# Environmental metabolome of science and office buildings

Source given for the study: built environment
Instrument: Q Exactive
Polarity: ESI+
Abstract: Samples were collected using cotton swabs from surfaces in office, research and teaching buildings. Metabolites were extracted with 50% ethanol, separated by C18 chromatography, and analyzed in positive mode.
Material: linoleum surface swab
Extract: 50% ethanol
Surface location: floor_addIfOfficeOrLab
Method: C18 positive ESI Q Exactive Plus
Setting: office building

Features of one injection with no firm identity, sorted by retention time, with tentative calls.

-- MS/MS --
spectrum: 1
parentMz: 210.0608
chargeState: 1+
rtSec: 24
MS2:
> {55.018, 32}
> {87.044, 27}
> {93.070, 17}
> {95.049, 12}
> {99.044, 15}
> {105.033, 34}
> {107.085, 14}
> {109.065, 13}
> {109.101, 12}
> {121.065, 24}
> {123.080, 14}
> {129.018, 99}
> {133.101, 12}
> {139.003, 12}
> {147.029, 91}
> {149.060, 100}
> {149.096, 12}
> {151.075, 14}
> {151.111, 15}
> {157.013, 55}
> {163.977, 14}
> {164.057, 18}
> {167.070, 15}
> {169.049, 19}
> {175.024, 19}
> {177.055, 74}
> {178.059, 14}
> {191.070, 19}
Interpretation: Ion C6H12NO7+, likely [M+NH4]+ of C6H8O7; structure open.

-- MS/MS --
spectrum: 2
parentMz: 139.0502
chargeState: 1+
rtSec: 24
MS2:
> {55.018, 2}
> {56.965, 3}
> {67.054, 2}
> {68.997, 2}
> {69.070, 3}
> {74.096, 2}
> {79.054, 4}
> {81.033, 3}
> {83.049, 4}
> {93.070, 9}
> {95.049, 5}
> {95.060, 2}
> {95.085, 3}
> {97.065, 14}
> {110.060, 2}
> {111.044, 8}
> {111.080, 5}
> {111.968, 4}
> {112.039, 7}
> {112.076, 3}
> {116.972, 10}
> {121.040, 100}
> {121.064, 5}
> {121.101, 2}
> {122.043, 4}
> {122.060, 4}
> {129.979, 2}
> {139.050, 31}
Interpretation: Tentatively Urocanic acid, O=C(O)C=Cc1cnc[nH]1 (C6H6N2O2, [M+H]+).
Chance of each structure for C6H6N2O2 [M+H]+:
  Urocanic acid, O=C(O)C=Cc1cnc[nH]1, p=0.62
  other, p=0.38
Assigned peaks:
  139.050 = precursor
  121.040 = C6H5N2O+ (H2O lost)
  112.039 = C5H6NO2+ (HCN lost)
  83.049 = C5H7O+ (CN2O lost)

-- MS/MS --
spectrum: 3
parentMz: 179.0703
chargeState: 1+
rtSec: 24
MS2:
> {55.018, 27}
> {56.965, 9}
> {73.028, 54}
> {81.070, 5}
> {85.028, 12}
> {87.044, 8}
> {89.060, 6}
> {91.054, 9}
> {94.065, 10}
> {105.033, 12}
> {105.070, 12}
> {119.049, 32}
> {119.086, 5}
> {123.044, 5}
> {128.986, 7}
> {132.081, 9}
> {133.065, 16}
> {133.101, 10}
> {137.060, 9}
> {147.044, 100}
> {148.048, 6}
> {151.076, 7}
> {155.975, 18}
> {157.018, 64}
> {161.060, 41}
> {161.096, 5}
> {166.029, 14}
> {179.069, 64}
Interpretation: Ion C10H11O3+, likely [M+H]+ of C10H10O3; structure open.
Chance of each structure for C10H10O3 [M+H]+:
  Methyl 4-hydroxycinnamate, COC(=O)C=Cc1ccc(O)cc1, p=0.15
  Coniferyl aldehyde, COc1cc(C=CC=O)ccc1O, p=0.14
  3-(3-hydroxy-4-methoxyphenyl)prop-2-enal, COc1ccc(C=CC=O)cc1O, p=0.03
  other, p=0.68
Assigned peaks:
  179.069 = precursor
  161.060 = C10H9O2+ (H2O lost)
  151.076 = C9H11O2+ (CO lost)
  147.044 = C9H7O2+ (CH4O lost)
  137.060 = C8H9O2+ (C2H2O lost)
  133.065 = C9H9O+ (CH2O2 lost)
  123.044 = C7H7O2+ (C3H4O lost)
  119.049 = C8H7O+ (C2H4O2 lost)
  105.070 = C8H9+ (C2H2O3 lost)
  105.033 = C7H5O+ (C3H6O2 lost)
  91.054 = C7H7+ (C3H4O3 lost)
  87.044 = C4H7O2+ (C6H4O lost)
  85.028 = C4H5O2+ (C6H6O lost)
  81.070 = C6H9+ (C4H2O3 lost)
  73.028 = C3H5O2+ (C7H6O lost)
  55.018 = C3H3O+ (C7H8O2 lost)

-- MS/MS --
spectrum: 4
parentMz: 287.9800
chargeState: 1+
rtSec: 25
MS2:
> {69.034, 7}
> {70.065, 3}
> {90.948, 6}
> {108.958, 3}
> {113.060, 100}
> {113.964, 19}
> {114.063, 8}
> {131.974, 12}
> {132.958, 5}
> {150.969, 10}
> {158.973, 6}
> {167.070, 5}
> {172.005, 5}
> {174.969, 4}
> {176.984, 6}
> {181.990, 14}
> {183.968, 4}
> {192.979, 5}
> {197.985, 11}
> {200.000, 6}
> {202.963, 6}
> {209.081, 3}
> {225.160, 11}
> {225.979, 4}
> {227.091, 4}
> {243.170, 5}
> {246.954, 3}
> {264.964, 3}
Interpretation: Likely iron adduct ion: FeC8H10NO7+.

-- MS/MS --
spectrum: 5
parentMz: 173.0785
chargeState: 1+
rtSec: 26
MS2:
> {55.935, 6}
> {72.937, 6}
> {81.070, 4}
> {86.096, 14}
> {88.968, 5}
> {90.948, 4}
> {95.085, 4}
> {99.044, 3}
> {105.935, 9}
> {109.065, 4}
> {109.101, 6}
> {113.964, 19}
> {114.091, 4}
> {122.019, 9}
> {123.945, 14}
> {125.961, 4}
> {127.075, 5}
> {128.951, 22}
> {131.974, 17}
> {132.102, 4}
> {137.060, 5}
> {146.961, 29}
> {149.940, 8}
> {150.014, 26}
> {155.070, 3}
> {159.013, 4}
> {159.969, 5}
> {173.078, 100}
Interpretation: Likely inorganic or metal-containing ion. A better scan would help confirm this.

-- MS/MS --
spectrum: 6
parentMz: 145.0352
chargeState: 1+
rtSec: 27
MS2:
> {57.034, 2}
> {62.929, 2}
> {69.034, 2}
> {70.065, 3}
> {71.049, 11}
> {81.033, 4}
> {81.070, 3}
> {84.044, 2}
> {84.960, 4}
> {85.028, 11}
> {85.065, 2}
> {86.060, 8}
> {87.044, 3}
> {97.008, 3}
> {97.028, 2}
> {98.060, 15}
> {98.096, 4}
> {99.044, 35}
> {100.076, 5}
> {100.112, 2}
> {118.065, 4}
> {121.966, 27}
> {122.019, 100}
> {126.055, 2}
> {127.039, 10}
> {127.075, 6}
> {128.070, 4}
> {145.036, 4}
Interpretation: Small ions: 99.044 C5H7O2+, 85.028 C4H5O2+, 71.049 C4H7O+. Formula: undetermined. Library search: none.

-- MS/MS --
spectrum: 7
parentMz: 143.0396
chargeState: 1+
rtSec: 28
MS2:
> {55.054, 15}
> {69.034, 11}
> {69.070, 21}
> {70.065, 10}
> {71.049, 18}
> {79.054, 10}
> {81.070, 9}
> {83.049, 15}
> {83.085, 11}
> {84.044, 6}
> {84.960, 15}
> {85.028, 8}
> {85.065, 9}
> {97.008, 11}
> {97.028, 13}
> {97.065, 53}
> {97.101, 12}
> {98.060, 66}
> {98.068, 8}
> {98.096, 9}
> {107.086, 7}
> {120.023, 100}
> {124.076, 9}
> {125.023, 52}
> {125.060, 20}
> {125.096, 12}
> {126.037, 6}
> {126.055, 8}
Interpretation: Small ions: 98.060 C5H8NO+, 97.065 C6H9O+, 84.044 C4H6NO+, 83.049 C5H7O+, 81.070 C6H9+, 79.054 C6H7+, 71.049 C4H7O+, 70.065 C4H8N+, 69.070 C5H9+, 69.034 C4H5O+. Formula: undetermined. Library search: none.

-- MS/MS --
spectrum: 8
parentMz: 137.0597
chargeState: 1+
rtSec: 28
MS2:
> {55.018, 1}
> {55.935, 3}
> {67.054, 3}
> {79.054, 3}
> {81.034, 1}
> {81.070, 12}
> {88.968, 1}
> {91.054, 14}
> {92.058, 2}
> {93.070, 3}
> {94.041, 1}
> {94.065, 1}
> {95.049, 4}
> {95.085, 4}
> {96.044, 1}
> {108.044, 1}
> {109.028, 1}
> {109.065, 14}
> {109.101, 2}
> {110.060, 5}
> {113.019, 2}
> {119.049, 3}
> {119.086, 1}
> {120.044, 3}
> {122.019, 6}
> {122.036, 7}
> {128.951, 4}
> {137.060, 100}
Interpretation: Ion C8H9O2+, likely [M+H]+ of C8H8O2; structure open.
Chance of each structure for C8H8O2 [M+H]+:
  4-ethylcyclohexa-3,5-diene-1,2-dione, CCC1=CC(=O)C(=O)C=C1, p=0.05
  3-ethylcyclohexa-3,5-diene-1,2-dione, CCC1=CC=CC(=O)C1=O, p=0.05
  2,6-Dimethylbenzoquinone, CC1=CC(=O)C=C(C)C1=O, p=0.04
  other, p=0.86
Assigned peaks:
  137.060 = precursor
  122.036 = C7H6O2+•
  119.049 = C8H7O+ (H2O lost)
  109.065 = C7H9O+ (CO lost)
  109.028 = C6H5O2+ (C2H4 lost)
  95.049 = C6H7O+ (C2H2O lost)
  94.041 = C6H6O+•
  93.070 = C7H9+ (CO2 lost)
  91.054 = C7H7+ (CH2O2 lost)
  81.070 = C6H9+ (C2O2 lost)
  81.034 = C5H5O+ (C3H4O lost)
  79.054 = C6H7+ (C2H2O2 lost)
  67.054 = C5H7+ (C3H2O2 lost)
  55.018 = C3H3O+ (C5H6O lost)

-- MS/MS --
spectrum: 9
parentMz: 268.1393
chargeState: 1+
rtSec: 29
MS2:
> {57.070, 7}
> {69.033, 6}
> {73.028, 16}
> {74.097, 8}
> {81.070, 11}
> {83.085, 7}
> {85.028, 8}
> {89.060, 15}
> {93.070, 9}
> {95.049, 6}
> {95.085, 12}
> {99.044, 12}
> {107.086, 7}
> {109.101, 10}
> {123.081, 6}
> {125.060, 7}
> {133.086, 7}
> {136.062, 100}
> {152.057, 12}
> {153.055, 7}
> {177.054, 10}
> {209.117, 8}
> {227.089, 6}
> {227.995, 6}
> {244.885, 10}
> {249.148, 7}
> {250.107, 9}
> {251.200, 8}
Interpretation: Best ion formula, uncertain: C10H22NO7+. A better scan would help confirm this.

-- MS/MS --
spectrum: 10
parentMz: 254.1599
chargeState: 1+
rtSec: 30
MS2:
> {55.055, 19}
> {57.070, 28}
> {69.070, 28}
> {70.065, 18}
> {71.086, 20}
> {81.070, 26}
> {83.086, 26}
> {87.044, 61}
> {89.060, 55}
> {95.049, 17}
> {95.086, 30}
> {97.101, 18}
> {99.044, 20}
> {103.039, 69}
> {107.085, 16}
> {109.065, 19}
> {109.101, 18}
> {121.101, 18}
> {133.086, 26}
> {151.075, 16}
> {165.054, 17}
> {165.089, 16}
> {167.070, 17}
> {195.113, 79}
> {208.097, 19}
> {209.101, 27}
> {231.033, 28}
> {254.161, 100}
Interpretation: Composition C10H24NO6+; not identified further. A better scan would help confirm this.
Assigned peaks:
  254.161 = precursor
  209.101 = C8H17O6+ (C2H7N lost)
  151.075 = C9H11O2+ (CH13NO4 lost)
  133.086 = C6H13O3+ (C4H11NO3 lost)
  121.101 = C9H13+ (CH11NO6 lost)
  109.101 = C8H13+ (C2H11NO6 lost)
  109.065 = C7H9O+ (C3H15NO5 lost)
  107.085 = C8H11+ (C2H13NO6 lost)
  103.039 = C4H7O3+ (C6H17NO3 lost)
  99.044 = C5H7O2+ (C5H17NO4 lost)
  97.101 = C7H13+ (C3H11NO6 lost)
  95.086 = C7H11+ (C3H13NO6 lost)
  95.049 = C6H7O+ (C4H17NO5 lost)
  89.060 = C4H9O2+ (C6H15NO4 lost)
  87.044 = C4H7O2+ (C6H17NO4 lost)
  83.086 = C6H11+ (C4H13NO6 lost)
  81.070 = C6H9+ (C4H15NO6 lost)
  71.086 = C5H11+ (C5H13NO6 lost)
  69.070 = C5H9+ (C5H15NO6 lost)
  57.070 = C4H9+ (C6H15NO6 lost)
  55.055 = C4H7+ (C6H17NO6 lost)

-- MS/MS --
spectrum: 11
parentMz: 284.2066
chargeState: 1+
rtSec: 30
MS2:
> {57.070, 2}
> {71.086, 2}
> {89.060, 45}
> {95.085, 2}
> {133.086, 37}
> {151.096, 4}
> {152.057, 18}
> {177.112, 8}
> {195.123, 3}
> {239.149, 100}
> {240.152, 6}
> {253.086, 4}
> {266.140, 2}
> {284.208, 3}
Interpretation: Best ion formula, uncertain: C12H30NO6+.
Chance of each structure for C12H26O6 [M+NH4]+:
  3,6,9,12,15-Pentaoxaheptadecan-1-ol, CCOCCOCCOCCOCCOCCO, p=0.26
  other, p=0.74
Assigned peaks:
  284.208 = precursor
  239.149 = C10H23O6+ (C2H7N lost)
  151.096 = C6H15O4+ (C6H15NO2 lost)
  133.086 = C6H13O3+ (C6H17NO3 lost)
  89.060 = C4H9O2+ (C8H21NO4 lost)

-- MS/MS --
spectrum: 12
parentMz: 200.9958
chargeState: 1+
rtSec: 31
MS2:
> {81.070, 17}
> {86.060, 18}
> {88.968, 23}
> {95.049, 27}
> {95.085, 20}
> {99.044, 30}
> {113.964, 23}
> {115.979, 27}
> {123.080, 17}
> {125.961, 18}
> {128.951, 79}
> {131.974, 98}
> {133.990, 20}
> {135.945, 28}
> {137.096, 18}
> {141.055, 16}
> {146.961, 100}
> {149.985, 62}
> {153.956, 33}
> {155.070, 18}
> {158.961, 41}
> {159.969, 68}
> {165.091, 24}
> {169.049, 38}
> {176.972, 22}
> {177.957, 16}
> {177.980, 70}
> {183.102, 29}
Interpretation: Likely inorganic or metal-containing ion.

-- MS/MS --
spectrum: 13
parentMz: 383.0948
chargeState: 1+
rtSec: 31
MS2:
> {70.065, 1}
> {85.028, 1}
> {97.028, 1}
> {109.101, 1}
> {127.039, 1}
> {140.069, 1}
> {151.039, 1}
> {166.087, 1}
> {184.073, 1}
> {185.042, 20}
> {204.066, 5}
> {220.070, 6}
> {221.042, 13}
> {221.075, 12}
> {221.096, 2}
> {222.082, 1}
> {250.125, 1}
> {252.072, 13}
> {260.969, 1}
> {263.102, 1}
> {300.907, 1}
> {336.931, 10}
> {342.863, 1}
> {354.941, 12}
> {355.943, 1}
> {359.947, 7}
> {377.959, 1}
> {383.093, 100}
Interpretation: Best ion formula, uncertain: C15H20NaO10+. A better scan would help confirm this.

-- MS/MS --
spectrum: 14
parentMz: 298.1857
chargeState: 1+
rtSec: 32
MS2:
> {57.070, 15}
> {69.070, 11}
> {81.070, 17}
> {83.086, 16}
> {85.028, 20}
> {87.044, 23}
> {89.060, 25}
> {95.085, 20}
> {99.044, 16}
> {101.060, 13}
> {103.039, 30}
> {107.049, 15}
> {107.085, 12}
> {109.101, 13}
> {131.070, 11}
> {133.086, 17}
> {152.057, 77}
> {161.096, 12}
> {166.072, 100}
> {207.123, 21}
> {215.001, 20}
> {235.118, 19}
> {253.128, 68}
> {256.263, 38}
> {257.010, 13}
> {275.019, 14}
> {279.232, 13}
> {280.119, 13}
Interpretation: Ion C12H28NO7+, likely [M+NH4]+ of C12H24O7; structure open. A better scan would help confirm this.
Chance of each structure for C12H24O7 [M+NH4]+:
  CCOC(=O)COCCOCCOCCOCCO, p=0.43
  other, p=0.57
Assigned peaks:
  253.128 = C10H21O7+ (C2H7N lost)
  235.118 = C10H19O6+ (C2H9NO lost)
  207.123 = C9H19O5+ (C3H9NO2 lost)
  161.096 = C11H13O+ (CH15NO6 lost)
  133.086 = C6H13O3+ (C6H15NO4 lost)
  131.070 = C6H11O3+ (C6H17NO4 lost)
  109.101 = C8H13+ (C4H15NO7 lost)
  107.085 = C8H11+ (C4H17NO7 lost)
  107.049 = C7H7O+ (C5H21NO6 lost)
  103.039 = C4H7O3+ (C8H21NO4 lost)
  101.060 = C5H9O2+ (C7H19NO5 lost)
  99.044 = C5H7O2+ (C7H21NO5 lost)
  95.085 = C7H11+
  89.060 = C4H9O2+
  87.044 = C4H7O2+
  85.028 = C4H5O2+
  83.086 = C6H11+
  81.070 = C6H9+
  69.070 = C5H9+
  57.070 = C4H9+

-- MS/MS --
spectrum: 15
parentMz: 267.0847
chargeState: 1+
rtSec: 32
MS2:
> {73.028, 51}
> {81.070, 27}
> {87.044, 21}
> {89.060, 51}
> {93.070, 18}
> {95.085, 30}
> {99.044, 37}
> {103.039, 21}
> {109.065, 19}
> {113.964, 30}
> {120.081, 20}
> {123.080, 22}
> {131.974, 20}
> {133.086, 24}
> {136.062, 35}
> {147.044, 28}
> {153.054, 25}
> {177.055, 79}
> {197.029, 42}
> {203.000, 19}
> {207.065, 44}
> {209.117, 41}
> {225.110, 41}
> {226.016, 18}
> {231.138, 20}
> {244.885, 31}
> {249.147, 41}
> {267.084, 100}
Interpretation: Small ions: 153.054 C8H9O3+, 136.062 C5H6N5+, 133.086 C6H13O3+, 123.080 C8H11O+, 120.081 C8H10N+, 109.065 C7H9O+, 103.039 C4H7O3+, 99.044 C5H7O2+, 95.085 C7H11+, 93.070 C7H9+, 89.060 C4H9O2+, 87.044 C4H7O2+, 81.070 C6H9+, 73.028 C3H5O2+. Possible markers: 136.062 (protonated adenine), 133.086 (polyethylene glycol unit), 120.081 (phenylalanine immonium). Formula: undetermined. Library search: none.

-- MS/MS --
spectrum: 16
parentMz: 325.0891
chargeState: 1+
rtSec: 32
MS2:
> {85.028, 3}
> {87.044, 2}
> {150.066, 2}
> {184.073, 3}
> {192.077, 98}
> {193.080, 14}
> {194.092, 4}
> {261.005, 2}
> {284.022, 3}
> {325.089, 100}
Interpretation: Composition C13H18NaO8+; not identified further. Another ion of the same compound would help confirm this.

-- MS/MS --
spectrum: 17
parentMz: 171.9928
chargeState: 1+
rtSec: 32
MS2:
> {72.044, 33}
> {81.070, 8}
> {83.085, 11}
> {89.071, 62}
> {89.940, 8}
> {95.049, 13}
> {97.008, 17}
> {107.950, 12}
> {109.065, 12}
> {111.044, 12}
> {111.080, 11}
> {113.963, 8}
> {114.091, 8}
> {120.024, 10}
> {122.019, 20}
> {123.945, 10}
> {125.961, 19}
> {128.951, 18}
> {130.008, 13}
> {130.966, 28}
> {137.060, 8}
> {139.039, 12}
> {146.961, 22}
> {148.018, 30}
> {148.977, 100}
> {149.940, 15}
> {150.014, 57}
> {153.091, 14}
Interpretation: Likely inorganic or metal-containing ion. A better scan would help confirm this.

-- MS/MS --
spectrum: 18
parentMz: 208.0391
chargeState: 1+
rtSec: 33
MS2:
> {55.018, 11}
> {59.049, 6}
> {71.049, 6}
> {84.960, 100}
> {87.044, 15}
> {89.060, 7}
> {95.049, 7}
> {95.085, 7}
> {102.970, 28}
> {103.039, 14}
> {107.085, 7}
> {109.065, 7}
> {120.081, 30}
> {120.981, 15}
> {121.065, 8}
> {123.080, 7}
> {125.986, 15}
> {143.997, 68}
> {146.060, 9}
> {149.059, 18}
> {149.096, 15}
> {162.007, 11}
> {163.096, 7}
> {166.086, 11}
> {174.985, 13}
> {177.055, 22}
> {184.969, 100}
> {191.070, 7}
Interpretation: Small ions: 103.039 C4H7O3+, 95.049 C6H7O+, 89.060 C4H9O2+, 87.044 C4H7O2+, 71.049 C4H7O+, 59.049 C3H7O+, 55.018 C3H3O+. Formula: undetermined. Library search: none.

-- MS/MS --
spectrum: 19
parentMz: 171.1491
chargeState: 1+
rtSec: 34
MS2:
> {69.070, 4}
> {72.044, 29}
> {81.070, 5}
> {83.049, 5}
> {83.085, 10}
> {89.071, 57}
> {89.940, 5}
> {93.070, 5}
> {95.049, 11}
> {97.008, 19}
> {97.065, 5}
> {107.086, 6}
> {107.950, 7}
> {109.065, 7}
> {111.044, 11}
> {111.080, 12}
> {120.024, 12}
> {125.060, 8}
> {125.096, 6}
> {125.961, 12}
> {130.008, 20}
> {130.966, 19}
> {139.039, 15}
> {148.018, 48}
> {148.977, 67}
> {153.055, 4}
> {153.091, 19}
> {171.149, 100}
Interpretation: Best ion formula, uncertain: C9H19N2O+. A better scan would help confirm this. Much of the strong signal is not assigned to this ion.
